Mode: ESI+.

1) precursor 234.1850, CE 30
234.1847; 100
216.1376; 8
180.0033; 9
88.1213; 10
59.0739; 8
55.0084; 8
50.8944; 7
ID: Tentative composition C15H24NO+. The spectrum may be mixed. Observed at 4.2 min.

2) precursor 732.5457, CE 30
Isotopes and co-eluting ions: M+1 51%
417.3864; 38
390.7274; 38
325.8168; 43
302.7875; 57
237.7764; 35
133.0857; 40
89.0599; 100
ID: Tentative composition C36H78NO13+. Observed at 4.3 min.

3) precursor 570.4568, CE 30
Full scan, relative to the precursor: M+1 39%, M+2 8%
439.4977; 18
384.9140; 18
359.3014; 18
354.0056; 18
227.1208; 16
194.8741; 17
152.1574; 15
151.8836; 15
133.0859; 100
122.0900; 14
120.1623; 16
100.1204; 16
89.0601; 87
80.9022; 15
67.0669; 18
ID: Unknown. Observed at 4.3 min.

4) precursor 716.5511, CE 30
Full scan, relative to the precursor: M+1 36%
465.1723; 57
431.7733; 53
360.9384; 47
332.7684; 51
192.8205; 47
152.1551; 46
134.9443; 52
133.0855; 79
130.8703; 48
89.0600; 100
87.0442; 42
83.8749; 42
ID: Tentative composition C36H78NO12+. This spectrum alone may not be enough to confirm it. Some main peaks are unassigned, so the spectrum may be mixed. Observed at 4.3 min.

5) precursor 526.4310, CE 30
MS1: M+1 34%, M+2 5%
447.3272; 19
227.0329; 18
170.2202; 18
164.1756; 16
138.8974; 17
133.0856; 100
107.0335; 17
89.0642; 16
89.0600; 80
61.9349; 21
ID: Tentative composition C27H60NO8+. This spectrum alone may not be enough to confirm it. Observed at 4.3 min.
Candidates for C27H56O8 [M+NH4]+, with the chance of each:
  13% CCCCCCCCCCCCCOCCOCCOCCOCCOCCOCCOCCO
  10% CC(C)CCCCCCCCCCOCCOCCOCCOCCOCCOCCOCCO
  77% other
Assigned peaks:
  107.0335 = C3H7O4+

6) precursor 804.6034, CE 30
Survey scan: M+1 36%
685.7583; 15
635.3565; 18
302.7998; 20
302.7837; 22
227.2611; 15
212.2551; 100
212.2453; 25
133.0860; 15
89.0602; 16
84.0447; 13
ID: Unassigned. Observed at 4.3 min.

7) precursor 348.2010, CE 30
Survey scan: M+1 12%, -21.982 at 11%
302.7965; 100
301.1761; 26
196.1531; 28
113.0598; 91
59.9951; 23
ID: Tentative composition C16H30NO7+. Some main peaks are unassigned, so the spectrum may be mixed. Observed at 4.3 min.

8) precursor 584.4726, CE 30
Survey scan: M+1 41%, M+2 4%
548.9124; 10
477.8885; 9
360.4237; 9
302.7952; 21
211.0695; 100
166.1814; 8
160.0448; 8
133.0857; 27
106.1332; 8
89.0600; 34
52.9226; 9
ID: Tentative composition C30H66NO9+. Observed at 4.3 min.
Assigned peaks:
  89.0600 = C4H9O2+
  133.0857 = C6H13O3+

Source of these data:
Acquired on: Thermo Q Exactive HF-X Orbitrap
Study design: Hep3B liver cells expressing wild type or I148M mutant PNPLA3 were grown with or without oleic acid to study effects on the cellular lipidome. The design crosses genotype with oleic acid supplementation, with three biological replicates and technical injections each.
Run type: pooled QC
Method: data-dependent MS2, positive mode
Sample: material: Hep3B Cells; chromatography: Reversed phase; Thermo Accucore C30 (150 x 2.1mm,2.6um)
Data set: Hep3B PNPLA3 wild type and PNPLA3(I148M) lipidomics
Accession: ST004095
